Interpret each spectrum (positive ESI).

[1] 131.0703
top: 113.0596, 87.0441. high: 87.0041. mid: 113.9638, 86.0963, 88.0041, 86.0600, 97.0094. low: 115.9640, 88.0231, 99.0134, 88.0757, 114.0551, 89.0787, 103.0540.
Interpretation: Mass differences fit H2O to 113.0596. By mass alone: 113.0596 C6H9O2+, 87.0441 C4H7O2+, 86.0600 C4H8NO+. Formula: undetermined. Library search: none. It comes off at 4.8 min.

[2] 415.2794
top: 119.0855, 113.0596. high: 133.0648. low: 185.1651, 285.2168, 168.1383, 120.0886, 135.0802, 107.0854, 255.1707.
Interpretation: Formula candidates: C21H39N2O6+ (score 0.82, explains 100%). The first would be C21H38N2O6 as [M+H]+. Assuming C21H39N2O6+: peaks explained: 285.2168 C15H29N2O3+, 185.1651 C10H21N2O+, 168.1383 C10H18NO+, 135.0802 C9H11O+, 133.0648 C9H9O+, 119.0855 C9H11+, 113.0596 C6H9O2+. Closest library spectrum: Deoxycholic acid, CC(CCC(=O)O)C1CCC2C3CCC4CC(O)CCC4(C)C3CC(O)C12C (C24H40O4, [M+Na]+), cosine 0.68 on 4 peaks; too weak to name it. It comes off at 5.1 min.

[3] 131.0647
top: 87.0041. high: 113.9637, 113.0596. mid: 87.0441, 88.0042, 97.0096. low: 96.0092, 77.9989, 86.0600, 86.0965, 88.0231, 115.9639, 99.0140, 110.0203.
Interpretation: Formula: undetermined. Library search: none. It comes off at 4.8 min.

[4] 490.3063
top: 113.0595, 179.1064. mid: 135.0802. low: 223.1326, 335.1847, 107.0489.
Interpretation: By mass alone: 135.0802 C9H11O+, 113.0595 C6H9O2+. Formula: undetermined. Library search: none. It comes off at 4.9 min.

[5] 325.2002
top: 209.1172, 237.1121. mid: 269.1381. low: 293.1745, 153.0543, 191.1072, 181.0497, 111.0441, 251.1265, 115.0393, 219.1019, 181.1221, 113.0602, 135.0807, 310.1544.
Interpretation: Likely formula C18H28O5 ([M+H]+, ion C18H29O5+). It comes off at 4.9 min.
Annotated peaks: 293.1745: C17H25O4+ (CH4O lost); 269.1381: C14H21O5+ (C4H8 lost); 237.1121: C13H17O4+ (C5H12O lost); 209.1172: C12H17O3+ (C6H12O2 lost); 191.1072: C12H15O2+ (C6H14O3 lost); 181.0497: C9H9O4+ (C9H20O lost); 153.0543: C8H9O3+ (C10H20O2 lost); 111.0441: C6H7O2+

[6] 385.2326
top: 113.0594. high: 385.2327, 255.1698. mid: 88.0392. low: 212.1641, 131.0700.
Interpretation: Tentatively C=C(C)C(=O)OCCOC(=O)NC1CC(C)(C)CC(C)(CNC(=O)OC)C1 or a related isomer (C19H32N2O6, [M+H]+). Class: Carboxylic acids and derivatives. It comes off at 4.8 min.
Ranked candidates for C19H32N2O6 [M+H]+: C=C(C)C(=O)OCCOC(=O)NC1CC(C)(C)CC(C)(CNC(=O)OC)C1 (0.41); C=C(C)C(=O)OCCOC(=O)NCC1(C)CC(NC(=O)OC)CC(C)(C)C1 (in silico) (0.08); something else (0.51)
Annotated peaks: 385.2327: C19H33N2O6+ (precursor); 255.1698: C13H23N2O3+ (C6H10O3 lost); 212.1641: C12H22NO2+ (C7H11NO4 lost); 113.0594: C6H9O2+; 88.0392: C3H6NO2+

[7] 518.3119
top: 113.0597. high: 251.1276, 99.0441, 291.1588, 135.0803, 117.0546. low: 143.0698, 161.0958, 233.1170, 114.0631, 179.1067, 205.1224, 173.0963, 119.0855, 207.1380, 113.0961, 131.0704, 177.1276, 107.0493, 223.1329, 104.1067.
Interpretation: Formula candidates: C29H44NO7+ (score 0.56, explains 96%). Assuming C29H44NO7+: fragment formulas: 291.1588 C17H23O4+, 251.1276 C14H19O4+, 233.1170 C14H17O3+, 205.1224 C13H17O2+, 179.1067 C11H15O2+, 173.0963 C12H13O+, 161.0958 C11H13O+, 143.0698 C7H11O3+, 135.0803 C9H11O+, 117.0546 C5H9O3+, 113.0597 C6H9O2+, 99.0441 C5H7O2+. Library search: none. It comes off at 5.0 min.

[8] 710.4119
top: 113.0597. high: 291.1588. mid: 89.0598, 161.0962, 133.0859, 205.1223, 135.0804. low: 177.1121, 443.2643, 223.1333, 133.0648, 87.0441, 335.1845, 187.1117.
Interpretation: Likely formula C37H56O12 ([M+NH4]+, ion C37H60NO12+). Class: Benzene and substituted derivatives. It comes off at 4.9 min.
Annotated peaks: 291.1588: C17H23O4+; 205.1223: C13H17O2+; 177.1121: C8H17O4+; 161.0962: C11H13O+; 135.0804: C9H11O+; 133.0859: C6H13O3+; 113.0597: C6H9O2+; 89.0598: C4H9O2+

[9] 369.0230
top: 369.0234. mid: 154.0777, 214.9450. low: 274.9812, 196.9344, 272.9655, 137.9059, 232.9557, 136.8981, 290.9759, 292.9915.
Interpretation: Reads as inorganic or metal-containing ion. It comes off at 5.2 min.

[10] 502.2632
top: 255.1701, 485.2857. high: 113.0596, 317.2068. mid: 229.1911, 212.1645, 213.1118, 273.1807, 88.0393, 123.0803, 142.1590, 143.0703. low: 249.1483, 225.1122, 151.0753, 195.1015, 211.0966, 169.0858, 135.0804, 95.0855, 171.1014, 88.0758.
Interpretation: By mass alone: 143.0703 C7H11O3+, 142.1590 C9H20N+, 135.0804 C9H11O+, 123.0803 C8H11O+, 113.0596 C6H9O2+, 95.0855 C7H11+, 88.0393 C3H6NO2+. Formula: undetermined. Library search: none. It comes off at 4.7 min.

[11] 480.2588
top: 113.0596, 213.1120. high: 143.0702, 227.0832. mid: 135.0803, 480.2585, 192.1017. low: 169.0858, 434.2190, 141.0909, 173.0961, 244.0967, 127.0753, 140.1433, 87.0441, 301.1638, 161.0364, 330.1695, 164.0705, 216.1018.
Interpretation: Best ion formula, uncertain: C25H38NO8+. It comes off at 4.9 min.
Annotated peaks: 480.2585: C25H38NO8+ (precursor); 434.2190: C23H32NO7+ (C2H6O lost); 244.0967: C14H14NO3+; 213.1120: C11H17O4+; 192.1017: C11H14NO2+; 173.0961: C12H13O+; 169.0858: C9H13O3+; 143.0702: C7H11O3+; 141.0909: C8H13O2+; 140.1433: C9H18N+; 135.0803: C9H11O+; 127.0753: C7H11O2+; 113.0596: C6H9O2+

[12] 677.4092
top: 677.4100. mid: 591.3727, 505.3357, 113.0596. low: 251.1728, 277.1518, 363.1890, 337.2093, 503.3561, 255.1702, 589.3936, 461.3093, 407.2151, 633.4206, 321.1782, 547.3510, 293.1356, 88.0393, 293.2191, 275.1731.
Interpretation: Best ion formula, uncertain: C33H58N4NaO9+. It comes off at 5.1 min.
Annotated peaks: 677.4100: C33H58N4NaO9+ (precursor); 633.4206: C32H58N4NaO7+ (CO2 lost); 363.1890: C17H28N2NaO5+; 321.1782: C15H26N2NaO4+; 277.1518: C13H22N2NaO3+; 255.1702: C13H23N2O3+; 251.1728: C12H24N2NaO2+; 113.0596: C6H9O2+

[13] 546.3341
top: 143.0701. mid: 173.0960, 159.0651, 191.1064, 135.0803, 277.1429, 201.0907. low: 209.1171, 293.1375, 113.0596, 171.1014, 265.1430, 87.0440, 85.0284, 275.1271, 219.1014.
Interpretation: By mass alone: 171.1014 C9H15O3+, 143.0701 C7H11O3+, 135.0803 C9H11O+, 113.0596 C6H9O2+. Formula candidates: C31H49NO5P+ (score 0.25, explains 100%). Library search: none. It comes off at 4.7 min.

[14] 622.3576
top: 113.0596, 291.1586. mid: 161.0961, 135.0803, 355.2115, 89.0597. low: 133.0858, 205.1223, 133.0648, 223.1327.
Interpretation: Likely formula C33H48O10 ([M+NH4]+, ion C33H52NO10+). Class: Benzene and substituted derivatives. It comes off at 4.9 min.
Ranked candidates for C33H48O10 [M+NH4]+: C=C(C)C(=O)OCCOCCOc1ccc(C(C)(C)c2ccc(OCCOCCOCCOCCOCCO)cc2)cc1 (in silico) (0.15); C=C(C)C(=O)OCCOCCOCCOc1ccc(C(C)(C)c2ccc(OCCOCCOCCOCCO)cc2)cc1 (in silico) (0.05); something else (0.80)
Annotated peaks: 355.2115: C19H31O6+; 291.1586: C17H23O4+; 205.1223: C13H17O2+; 161.0961: C11H13O+; 135.0803: C9H11O+; 133.0858: C6H13O3+; 113.0596: C6H9O2+; 89.0597: C4H9O2+

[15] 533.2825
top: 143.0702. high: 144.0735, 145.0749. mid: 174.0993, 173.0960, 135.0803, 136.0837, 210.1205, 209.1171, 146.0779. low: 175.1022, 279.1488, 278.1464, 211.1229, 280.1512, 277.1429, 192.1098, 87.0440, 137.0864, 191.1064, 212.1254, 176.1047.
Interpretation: By mass alone: 143.0702 C7H11O3+, 135.0803 C9H11O+. Formula: undetermined. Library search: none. It comes off at 5.1 min.

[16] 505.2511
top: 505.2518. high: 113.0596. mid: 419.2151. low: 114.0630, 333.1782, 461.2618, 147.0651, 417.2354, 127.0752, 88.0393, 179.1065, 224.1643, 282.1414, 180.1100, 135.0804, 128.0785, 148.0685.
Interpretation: By mass alone: 147.0651 C6H11O4+, 113.0596 C6H9O2+. Formula candidates: C24H38N2NaO8+ (score 0.21, explains 87%). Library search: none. It comes off at 4.9 min.

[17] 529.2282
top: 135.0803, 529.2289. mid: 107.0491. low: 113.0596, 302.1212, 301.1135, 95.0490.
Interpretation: Formula candidates: C25H37O12+ (score 0.85, explains 100%). The first would be C25H36O12 as [M+H]+. Assuming C25H37O12+: fragments: 301.1135 C10H21O10+, 135.0803 C9H11O+, 113.0596 C6H9O2+, 107.0491 C7H7O+. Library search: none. It comes off at 4.6 min.

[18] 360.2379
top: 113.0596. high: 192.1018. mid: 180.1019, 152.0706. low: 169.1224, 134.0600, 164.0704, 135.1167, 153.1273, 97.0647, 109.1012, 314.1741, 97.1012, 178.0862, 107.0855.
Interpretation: Best ion formula, uncertain: C18H34NO6+. It comes off at 5.1 min.
Annotated peaks: 192.1018: C11H14NO2+ (C7H20O4 lost); 180.1019: C10H14NO2+ (C8H20O4 lost); 169.1224: C10H17O2+ (C8H17NO4 lost); 152.0706: C8H10NO2+; 113.0596: C6H9O2+

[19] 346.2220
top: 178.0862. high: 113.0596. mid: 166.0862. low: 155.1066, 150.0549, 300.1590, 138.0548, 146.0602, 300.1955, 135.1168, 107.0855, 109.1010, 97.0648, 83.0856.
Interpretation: Composition C17H32NO6+; not identified further. A better scan would help confirm this. It comes off at 4.8 min.
Annotated peaks: 178.0862: C10H12NO2+ (C7H20O4 lost); 166.0862: C9H12NO2+ (C8H20O4 lost); 155.1066: C9H15O2+ (C8H17NO4 lost); 150.0549: C8H8NO2+ (C9H24O4 lost); 113.0596: C6H9O2+

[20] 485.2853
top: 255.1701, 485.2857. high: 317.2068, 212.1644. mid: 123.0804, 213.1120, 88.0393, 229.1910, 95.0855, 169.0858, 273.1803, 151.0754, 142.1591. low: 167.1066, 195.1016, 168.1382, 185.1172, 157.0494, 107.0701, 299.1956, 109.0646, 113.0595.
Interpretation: Best ion formula, uncertain: C24H41N2O8+. It comes off at 4.7 min.
Annotated peaks: 485.2857: C24H41N2O8+ (precursor); 317.2068: C15H29N2O5+ (C9H12O3 lost); 273.1803: C13H25N2O4+; 255.1701: C13H23N2O3+; 229.1910: C12H25N2O2+; 213.1120: C11H17O4+; 212.1644: C12H22NO2+; 195.1016: C11H15O3+; 185.1172: C10H17O3+; 169.0858: C9H13O3+; 168.1382: C10H18NO+; 167.1066: C10H15O2+; 151.0754: C9H11O2+; 142.1591: C9H20N+; 123.0804: C8H11O+; 95.0855: C7H11+; 88.0393: C3H6NO2+

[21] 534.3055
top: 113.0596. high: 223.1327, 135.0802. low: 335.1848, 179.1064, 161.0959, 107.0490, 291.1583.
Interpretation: Likely formula C29H40O8 ([M+NH4]+, ion C29H44NO8+). Class: Benzene and substituted derivatives. It comes off at 4.9 min.
Ranked candidates for C29H40O8 [M+NH4]+: C=C(C)C(=O)OCCOCCOCCOc1ccc(C(C)(C)c2ccc(OCCOCCO)cc2)cc1 (in silico) (0.15); something else (0.85)
Annotated peaks: 335.1848: C19H27O5+ (C10H17NO3 lost); 223.1327: C13H19O3+; 179.1064: C11H15O2+; 135.0802: C9H11O+; 113.0596: C6H9O2+

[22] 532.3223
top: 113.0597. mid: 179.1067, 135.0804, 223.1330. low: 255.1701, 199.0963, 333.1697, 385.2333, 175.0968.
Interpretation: Likely formula C25H42N2O9 ([M+NH4]+, ion C25H46N3O9+). Class: Carboxylic acids and derivatives. Another ion of the same compound would help confirm this. It comes off at 4.8 min.
Annotated peaks: 255.1701: C13H23N2O3+; 223.1330: C13H19O3+; 199.0963: C10H15O4+; 179.1067: C11H15O2+; 135.0804: C9H11O+; 113.0597: C6H9O2+

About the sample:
Source: Homo sapiens
Instrument: Q Exactive
This injection: clinical group: no disease reported; extract: methanol-water (1:1); method: C18 reverse phase, ESI positive, Q Exactive; material: tooth powder
Data set: phase2 1000 teeth
Keywords: Teeth, Stains
